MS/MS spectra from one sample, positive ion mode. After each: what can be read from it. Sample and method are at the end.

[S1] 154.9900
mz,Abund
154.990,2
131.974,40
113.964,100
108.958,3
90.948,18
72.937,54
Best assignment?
Likely inorganic or metal-containing ion. Estimated probability 0.80. tR 7 s.

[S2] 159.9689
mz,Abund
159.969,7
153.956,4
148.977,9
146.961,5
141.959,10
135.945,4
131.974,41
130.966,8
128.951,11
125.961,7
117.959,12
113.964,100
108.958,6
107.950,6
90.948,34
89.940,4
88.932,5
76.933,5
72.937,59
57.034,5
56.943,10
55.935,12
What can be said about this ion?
Likely inorganic or metal-containing ion. Estimated probability 0.80. tR 12 s.

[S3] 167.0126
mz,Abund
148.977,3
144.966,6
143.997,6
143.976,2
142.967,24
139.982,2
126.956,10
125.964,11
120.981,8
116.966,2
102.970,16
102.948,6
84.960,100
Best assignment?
Likely inorganic or metal-containing ion. Estimated probability 0.80. tR 4 s.

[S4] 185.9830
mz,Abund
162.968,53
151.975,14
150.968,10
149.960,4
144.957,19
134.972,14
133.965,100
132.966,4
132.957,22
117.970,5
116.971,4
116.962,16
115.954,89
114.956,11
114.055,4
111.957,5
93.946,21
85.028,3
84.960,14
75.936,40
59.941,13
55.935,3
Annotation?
Likely inorganic or metal-containing ion. Estimated probability 0.80. tR 14 s.

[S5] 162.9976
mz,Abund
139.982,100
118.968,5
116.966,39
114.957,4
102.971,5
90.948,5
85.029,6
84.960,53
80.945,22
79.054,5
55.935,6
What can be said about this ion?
Likely inorganic or metal-containing ion. Estimated probability 0.80. tR 8 s.

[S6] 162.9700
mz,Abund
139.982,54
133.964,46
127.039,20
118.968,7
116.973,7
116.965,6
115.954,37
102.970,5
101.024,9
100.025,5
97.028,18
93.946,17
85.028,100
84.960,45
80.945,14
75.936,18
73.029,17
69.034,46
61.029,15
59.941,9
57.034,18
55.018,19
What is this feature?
Unknown. tR 17 s.

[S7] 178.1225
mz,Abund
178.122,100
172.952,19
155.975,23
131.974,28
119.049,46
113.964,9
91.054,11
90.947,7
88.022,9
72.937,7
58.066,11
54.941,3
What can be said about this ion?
Ion formula C11H16NO+; adduct and structure open. tR 19 s.

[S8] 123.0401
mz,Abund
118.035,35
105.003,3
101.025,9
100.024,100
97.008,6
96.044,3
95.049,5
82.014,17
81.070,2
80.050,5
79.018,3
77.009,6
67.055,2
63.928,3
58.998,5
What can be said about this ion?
Likely magnesium adduct ion: MgC4H7N2O+. Estimated probability 0.92. tR 14 s.

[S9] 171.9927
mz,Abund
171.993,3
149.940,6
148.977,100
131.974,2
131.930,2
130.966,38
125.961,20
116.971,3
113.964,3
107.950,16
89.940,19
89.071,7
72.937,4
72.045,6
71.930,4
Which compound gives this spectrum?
Likely inorganic or metal-containing ion. Estimated probability 0.80. tR 5 s.

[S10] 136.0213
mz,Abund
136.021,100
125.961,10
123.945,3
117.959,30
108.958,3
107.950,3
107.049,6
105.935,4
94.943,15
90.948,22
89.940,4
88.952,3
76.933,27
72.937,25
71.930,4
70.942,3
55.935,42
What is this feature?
Likely inorganic or metal-containing ion. Estimated probability 0.80. tR 10 s.

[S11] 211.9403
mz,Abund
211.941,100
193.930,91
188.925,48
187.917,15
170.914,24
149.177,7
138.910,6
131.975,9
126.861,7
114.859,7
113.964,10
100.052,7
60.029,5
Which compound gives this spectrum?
Likely inorganic or metal-containing ion. Estimated probability 0.80. tR 11 s.

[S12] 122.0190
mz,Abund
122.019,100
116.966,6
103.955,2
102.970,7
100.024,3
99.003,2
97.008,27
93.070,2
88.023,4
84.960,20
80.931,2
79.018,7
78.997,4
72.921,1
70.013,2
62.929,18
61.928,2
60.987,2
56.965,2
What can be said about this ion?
No confident match or formula. tR 20 s.

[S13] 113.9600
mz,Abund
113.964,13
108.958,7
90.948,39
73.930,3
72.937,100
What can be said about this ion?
Likely inorganic or metal-containing ion. Estimated probability 0.80. tR 13 s.

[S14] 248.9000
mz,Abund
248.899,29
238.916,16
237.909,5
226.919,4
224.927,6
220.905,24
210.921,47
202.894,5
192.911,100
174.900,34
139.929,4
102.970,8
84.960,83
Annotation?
Likely inorganic or metal-containing ion. Estimated probability 0.80. tR 6 s.

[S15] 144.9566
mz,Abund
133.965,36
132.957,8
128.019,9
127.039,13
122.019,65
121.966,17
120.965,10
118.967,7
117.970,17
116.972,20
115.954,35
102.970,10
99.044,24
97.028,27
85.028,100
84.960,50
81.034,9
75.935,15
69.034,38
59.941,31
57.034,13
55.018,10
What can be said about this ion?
Likely inorganic or metal-containing ion. A better scan would help confirm this. Estimated probability 0.78. tR 14 s.

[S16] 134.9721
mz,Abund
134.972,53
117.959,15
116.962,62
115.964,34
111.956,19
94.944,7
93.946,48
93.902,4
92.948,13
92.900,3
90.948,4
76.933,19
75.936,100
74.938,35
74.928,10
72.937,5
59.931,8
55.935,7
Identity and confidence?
Likely inorganic or metal-containing ion. Estimated probability 0.80. tR 15 s.

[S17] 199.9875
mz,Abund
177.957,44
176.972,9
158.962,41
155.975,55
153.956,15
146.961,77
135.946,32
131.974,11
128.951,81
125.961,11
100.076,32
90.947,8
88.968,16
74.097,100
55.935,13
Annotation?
Likely inorganic or metal-containing ion. Estimated probability 0.80. tR 4 s.

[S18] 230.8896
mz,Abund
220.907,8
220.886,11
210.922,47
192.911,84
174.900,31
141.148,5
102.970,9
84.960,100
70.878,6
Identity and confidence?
Likely inorganic or metal-containing ion. Estimated probability 0.80. tR 6 s.

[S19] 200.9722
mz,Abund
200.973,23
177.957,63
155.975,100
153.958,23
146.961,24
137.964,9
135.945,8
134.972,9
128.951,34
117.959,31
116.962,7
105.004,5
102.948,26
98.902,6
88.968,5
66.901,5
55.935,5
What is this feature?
Likely inorganic or metal-containing ion. Estimated probability 0.80. tR 13 s.

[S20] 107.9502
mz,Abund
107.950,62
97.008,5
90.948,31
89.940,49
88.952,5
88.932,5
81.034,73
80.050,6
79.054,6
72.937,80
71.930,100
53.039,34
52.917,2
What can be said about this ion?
Likely inorganic or metal-containing ion. Estimated probability 0.80. tR 7 s.

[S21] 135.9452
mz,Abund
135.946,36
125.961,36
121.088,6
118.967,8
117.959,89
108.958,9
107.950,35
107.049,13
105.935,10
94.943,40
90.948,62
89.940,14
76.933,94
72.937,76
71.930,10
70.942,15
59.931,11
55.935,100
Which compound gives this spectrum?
Likely inorganic or metal-containing ion. Estimated probability 0.80. tR 5 s.

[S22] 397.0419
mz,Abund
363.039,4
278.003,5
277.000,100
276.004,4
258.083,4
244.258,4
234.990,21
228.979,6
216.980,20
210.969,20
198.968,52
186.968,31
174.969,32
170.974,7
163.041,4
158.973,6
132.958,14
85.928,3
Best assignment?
Likely inorganic or metal-containing ion. Estimated probability 0.80. tR 16 s.

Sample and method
Mass spectrometer: Q Exactive
Sample metadata: run type: blank
Project: ONR Primary - Rat - fecal
Tags: ONR, Stool, metabolomics, sleep, GNPS
